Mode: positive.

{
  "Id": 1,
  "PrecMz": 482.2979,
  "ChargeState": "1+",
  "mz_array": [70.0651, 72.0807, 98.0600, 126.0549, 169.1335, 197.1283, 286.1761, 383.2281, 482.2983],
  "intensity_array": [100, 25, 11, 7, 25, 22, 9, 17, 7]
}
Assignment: Likely formula C23H39N5O6 ([M+H]+, ion C23H40N5O6+). Eluted at 227 s.
Peak formulas, by exact mass: 70.0651 C4H8N+; 72.0807 C4H10N+; 98.0600 C5H8NO+; 126.0549 C6H8NO2+; 169.1335 C9H17N2O+; 197.1283 C10H17N2O2+; 286.1761 C13H24N3O4+; 383.2281 C18H31N4O5+ (C5H9NO lost); 482.2983 C23H40N5O6+ (precursor)
Ranked candidates for C23H39N5O6 [M+H]+: CC(NC(=O)C(NC(=O)C1CCCN1C(=O)C1CCCN1C(=O)C(N)C(C)C)C(C)C)C(=O)O (in silico): 17%; not listed: 83%

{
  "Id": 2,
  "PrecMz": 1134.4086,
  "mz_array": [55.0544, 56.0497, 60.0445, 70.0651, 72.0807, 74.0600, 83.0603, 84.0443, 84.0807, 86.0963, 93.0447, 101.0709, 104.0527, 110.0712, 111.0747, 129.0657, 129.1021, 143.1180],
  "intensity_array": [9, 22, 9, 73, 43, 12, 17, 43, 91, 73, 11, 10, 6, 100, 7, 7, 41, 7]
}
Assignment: Low-mass fragments fit 143.1180 C7H15N2O+, 129.0657 C5H9N2O2+, 110.0712 C5H8N3+, 101.0709 C4H9N2O+, 93.0447 C5H5N2+, 86.0963 C5H12N+, 84.0807 C5H10N+, 84.0443 C4H6NO+, 83.0603 C4H7N2+, 74.0600 C3H8NO+, 72.0807 C4H10N+, 70.0651 C4H8N+, 60.0445 C2H6NO+, 56.0497 C3H6N+, 55.0544 C4H7+. No formula scored well. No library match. Eluted at 245 s.

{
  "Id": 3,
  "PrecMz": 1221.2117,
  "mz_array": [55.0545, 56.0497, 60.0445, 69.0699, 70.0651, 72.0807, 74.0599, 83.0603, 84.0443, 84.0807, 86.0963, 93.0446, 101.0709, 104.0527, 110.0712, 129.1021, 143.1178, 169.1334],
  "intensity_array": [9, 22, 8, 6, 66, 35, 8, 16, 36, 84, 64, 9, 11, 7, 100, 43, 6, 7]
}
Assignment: Low-mass fragments fit 169.1334 C9H17N2O+, 143.1178 C7H15N2O+, 110.0712 C5H8N3+, 101.0709 C4H9N2O+, 93.0446 C5H5N2+, 86.0963 C5H12N+, 84.0807 C5H10N+, 84.0443 C4H6NO+, 83.0603 C4H7N2+, 74.0599 C3H8NO+, 72.0807 C4H10N+, 70.0651 C4H8N+, 69.0699 C5H9+, 60.0445 C2H6NO+, 56.0497 C3H6N+, 55.0545 C4H7+. No formula scored well. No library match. Eluted at 245 s.

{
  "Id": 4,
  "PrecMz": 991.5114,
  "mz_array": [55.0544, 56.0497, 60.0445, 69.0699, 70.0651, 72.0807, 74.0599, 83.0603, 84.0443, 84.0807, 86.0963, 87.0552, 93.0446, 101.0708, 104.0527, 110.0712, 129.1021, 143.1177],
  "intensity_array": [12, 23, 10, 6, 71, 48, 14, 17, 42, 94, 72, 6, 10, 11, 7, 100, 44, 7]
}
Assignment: Low-mass fragments fit 143.1177 C7H15N2O+, 110.0712 C5H8N3+, 101.0708 C4H9N2O+, 93.0446 C5H5N2+, 87.0552 C3H7N2O+, 86.0963 C5H12N+, 84.0807 C5H10N+, 84.0443 C4H6NO+, 83.0603 C4H7N2+, 74.0599 C3H8NO+, 72.0807 C4H10N+, 70.0651 C4H8N+, 69.0699 C5H9+, 60.0445 C2H6NO+, 56.0497 C3H6N+, 55.0544 C4H7+. No formula scored well. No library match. Eluted at 246 s.

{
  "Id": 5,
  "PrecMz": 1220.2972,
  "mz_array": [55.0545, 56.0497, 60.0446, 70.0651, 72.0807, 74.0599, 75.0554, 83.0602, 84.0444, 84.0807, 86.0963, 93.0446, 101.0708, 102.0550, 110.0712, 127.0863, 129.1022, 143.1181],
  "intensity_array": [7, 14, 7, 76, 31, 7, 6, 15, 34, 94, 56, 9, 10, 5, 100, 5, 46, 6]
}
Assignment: Low-mass fragments fit 143.1181 C7H15N2O+, 110.0712 C5H8N3+, 102.0550 C4H8NO2+, 101.0708 C4H9N2O+, 93.0446 C5H5N2+, 86.0963 C5H12N+, 84.0807 C5H10N+, 84.0444 C4H6NO+, 83.0602 C4H7N2+, 75.0554 C2H7N2O+, 74.0599 C3H8NO+, 72.0807 C4H10N+, 70.0651 C4H8N+, 60.0446 C2H6NO+, 56.0497 C3H6N+, 55.0545 C4H7+. No formula scored well. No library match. Eluted at 270 s.

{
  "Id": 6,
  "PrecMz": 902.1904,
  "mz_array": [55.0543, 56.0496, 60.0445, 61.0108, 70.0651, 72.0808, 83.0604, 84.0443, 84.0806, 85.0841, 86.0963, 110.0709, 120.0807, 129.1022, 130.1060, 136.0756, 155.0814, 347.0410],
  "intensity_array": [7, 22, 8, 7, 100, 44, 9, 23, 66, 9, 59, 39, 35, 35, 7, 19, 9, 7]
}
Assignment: Low-mass fragments fit 155.0814 C7H11N2O2+, 136.0756 C8H10NO+, 110.0709 C5H8N3+, 86.0963 C5H12N+, 84.0806 C5H10N+, 84.0443 C4H6NO+, 83.0604 C4H7N2+, 72.0808 C4H10N+, 70.0651 C4H8N+, 60.0445 C2H6NO+, 56.0496 C3H6N+, 55.0543 C4H7+. No formula scored well. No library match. Eluted at 278 s.

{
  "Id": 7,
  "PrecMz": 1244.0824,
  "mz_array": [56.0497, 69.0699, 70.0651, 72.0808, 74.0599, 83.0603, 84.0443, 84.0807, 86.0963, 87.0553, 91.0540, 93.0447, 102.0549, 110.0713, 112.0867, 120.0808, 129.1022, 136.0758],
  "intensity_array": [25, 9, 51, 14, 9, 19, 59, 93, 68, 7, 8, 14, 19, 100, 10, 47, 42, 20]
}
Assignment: Low-mass fragments fit 136.0758 C8H10NO+, 112.0867 C5H10N3+, 110.0713 C5H8N3+, 102.0549 C4H8NO2+, 93.0447 C5H5N2+, 91.0540 C7H7+, 87.0553 C3H7N2O+, 86.0963 C5H12N+, 84.0807 C5H10N+, 84.0443 C4H6NO+, 83.0603 C4H7N2+, 74.0599 C3H8NO+, 72.0808 C4H10N+, 70.0651 C4H8N+, 69.0699 C5H9+, 56.0497 C3H6N+. No formula scored well. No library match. Eluted at 285 s.

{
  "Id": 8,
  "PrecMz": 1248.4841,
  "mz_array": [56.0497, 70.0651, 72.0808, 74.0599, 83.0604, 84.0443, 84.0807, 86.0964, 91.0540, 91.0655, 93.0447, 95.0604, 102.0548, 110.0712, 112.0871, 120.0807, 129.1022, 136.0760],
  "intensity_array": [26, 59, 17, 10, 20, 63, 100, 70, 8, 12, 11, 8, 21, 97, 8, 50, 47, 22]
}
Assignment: Low-mass fragments fit 136.0760 C8H10NO+, 112.0871 C5H10N3+, 110.0712 C5H8N3+, 102.0548 C4H8NO2+, 95.0604 C5H7N2+, 93.0447 C5H5N2+, 91.0540 C7H7+, 86.0964 C5H12N+, 84.0807 C5H10N+, 84.0443 C4H6NO+, 83.0604 C4H7N2+, 74.0599 C3H8NO+, 72.0808 C4H10N+, 70.0651 C4H8N+, 56.0497 C3H6N+. No formula scored well. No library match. Eluted at 285 s.

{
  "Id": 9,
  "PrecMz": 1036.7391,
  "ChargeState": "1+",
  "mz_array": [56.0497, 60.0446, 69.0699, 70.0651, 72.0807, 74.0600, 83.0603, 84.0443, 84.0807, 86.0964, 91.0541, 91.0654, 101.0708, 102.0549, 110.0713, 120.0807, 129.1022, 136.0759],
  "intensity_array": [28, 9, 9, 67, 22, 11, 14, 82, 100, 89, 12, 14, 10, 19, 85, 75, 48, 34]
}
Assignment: Low-mass fragments fit 136.0759 C8H10NO+, 110.0713 C5H8N3+, 102.0549 C4H8NO2+, 101.0708 C4H9N2O+, 91.0541 C7H7+, 86.0964 C5H12N+, 84.0807 C5H10N+, 84.0443 C4H6NO+, 83.0603 C4H7N2+, 74.0600 C3H8NO+, 72.0807 C4H10N+, 70.0651 C4H8N+, 69.0699 C5H9+, 60.0446 C2H6NO+, 56.0497 C3H6N+. No formula scored well. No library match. Eluted at 286 s.

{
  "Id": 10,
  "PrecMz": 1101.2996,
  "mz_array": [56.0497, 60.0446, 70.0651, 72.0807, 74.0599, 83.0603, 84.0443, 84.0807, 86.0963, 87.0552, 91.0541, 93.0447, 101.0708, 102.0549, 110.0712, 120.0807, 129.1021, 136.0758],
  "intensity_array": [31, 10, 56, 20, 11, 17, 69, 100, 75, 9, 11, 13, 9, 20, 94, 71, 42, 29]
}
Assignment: Low-mass fragments fit 136.0758 C8H10NO+, 110.0712 C5H8N3+, 102.0549 C4H8NO2+, 101.0708 C4H9N2O+, 93.0447 C5H5N2+, 91.0541 C7H7+, 87.0552 C3H7N2O+, 86.0963 C5H12N+, 84.0807 C5H10N+, 84.0443 C4H6NO+, 83.0603 C4H7N2+, 74.0599 C3H8NO+, 72.0807 C4H10N+, 70.0651 C4H8N+, 60.0446 C2H6NO+, 56.0497 C3H6N+. No formula scored well. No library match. Eluted at 286 s.

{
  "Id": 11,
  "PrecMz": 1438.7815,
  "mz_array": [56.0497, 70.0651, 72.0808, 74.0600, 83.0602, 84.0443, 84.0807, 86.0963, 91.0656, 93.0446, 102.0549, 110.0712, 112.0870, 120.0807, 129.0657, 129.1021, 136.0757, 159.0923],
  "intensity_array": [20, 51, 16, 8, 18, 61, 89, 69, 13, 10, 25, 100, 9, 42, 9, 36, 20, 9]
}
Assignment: Low-mass fragments fit 136.0757 C8H10NO+, 129.0657 C5H9N2O2+, 112.0870 C5H10N3+, 110.0712 C5H8N3+, 102.0549 C4H8NO2+, 93.0446 C5H5N2+, 86.0963 C5H12N+, 84.0807 C5H10N+, 84.0443 C4H6NO+, 83.0602 C4H7N2+, 74.0600 C3H8NO+, 72.0808 C4H10N+, 70.0651 C4H8N+, 56.0497 C3H6N+. No formula scored well. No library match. Eluted at 287 s.

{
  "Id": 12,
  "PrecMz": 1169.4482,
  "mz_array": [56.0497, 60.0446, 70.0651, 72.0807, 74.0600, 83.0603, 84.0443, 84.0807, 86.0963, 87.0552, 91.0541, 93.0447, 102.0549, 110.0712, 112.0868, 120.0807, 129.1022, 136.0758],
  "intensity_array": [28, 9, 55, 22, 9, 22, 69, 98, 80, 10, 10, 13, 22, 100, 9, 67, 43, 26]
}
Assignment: Low-mass fragments fit 136.0758 C8H10NO+, 112.0868 C5H10N3+, 110.0712 C5H8N3+, 102.0549 C4H8NO2+, 93.0447 C5H5N2+, 91.0541 C7H7+, 87.0552 C3H7N2O+, 86.0963 C5H12N+, 84.0807 C5H10N+, 84.0443 C4H6NO+, 83.0603 C4H7N2+, 74.0600 C3H8NO+, 72.0807 C4H10N+, 70.0651 C4H8N+, 60.0446 C2H6NO+, 56.0497 C3H6N+. No formula scored well. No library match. Eluted at 287 s.

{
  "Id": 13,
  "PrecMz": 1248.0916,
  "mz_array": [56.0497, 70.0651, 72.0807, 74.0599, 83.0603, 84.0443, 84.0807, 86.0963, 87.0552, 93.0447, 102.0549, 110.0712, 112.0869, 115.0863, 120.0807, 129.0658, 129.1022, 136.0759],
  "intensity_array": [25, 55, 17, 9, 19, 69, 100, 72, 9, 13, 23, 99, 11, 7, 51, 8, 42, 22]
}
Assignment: Low-mass fragments fit 136.0759 C8H10NO+, 129.0658 C5H9N2O2+, 115.0863 C5H11N2O+, 112.0869 C5H10N3+, 110.0712 C5H8N3+, 102.0549 C4H8NO2+, 93.0447 C5H5N2+, 87.0552 C3H7N2O+, 86.0963 C5H12N+, 84.0807 C5H10N+, 84.0443 C4H6NO+, 83.0603 C4H7N2+, 74.0599 C3H8NO+, 72.0807 C4H10N+, 70.0651 C4H8N+, 56.0497 C3H6N+. No formula scored well. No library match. Eluted at 288 s.

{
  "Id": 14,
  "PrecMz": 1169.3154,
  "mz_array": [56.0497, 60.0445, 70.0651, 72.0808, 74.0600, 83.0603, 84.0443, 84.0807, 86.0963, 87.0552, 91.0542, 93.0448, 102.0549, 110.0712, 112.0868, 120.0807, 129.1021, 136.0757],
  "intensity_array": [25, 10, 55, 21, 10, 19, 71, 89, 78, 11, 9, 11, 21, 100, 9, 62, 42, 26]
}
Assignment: Low-mass fragments fit 136.0757 C8H10NO+, 112.0868 C5H10N3+, 110.0712 C5H8N3+, 102.0549 C4H8NO2+, 93.0448 C5H5N2+, 91.0542 C7H7+, 87.0552 C3H7N2O+, 86.0963 C5H12N+, 84.0807 C5H10N+, 84.0443 C4H6NO+, 83.0603 C4H7N2+, 74.0600 C3H8NO+, 72.0808 C4H10N+, 70.0651 C4H8N+, 60.0445 C2H6NO+, 56.0497 C3H6N+. No formula scored well. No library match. Eluted at 288 s.

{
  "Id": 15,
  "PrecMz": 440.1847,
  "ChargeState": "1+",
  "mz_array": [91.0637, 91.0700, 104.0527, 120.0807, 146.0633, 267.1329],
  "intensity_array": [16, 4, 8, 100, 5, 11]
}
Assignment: Tentative formulas, best first: C16H36NNaO7PS+ (score 0.57, explains 69%); C20H30N3O6S+ (score 0.43, explains 65%). The first would be C16H36NO7PS as [M+Na]+. If C16H36NNaO7PS+: fragments: 146.0633 C6H12NOS+, 104.0527 C4H10NS+. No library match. Eluted at 288 s.

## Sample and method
Organism: Mus musculus
Mass spectrometer: Q Exactive
This injection: genotype: Baat knockout; material: liver; extract: 70% methanol
Title: BAAT knockout mouse metabolome
Keywords: Mouse, bile acid, BAAT
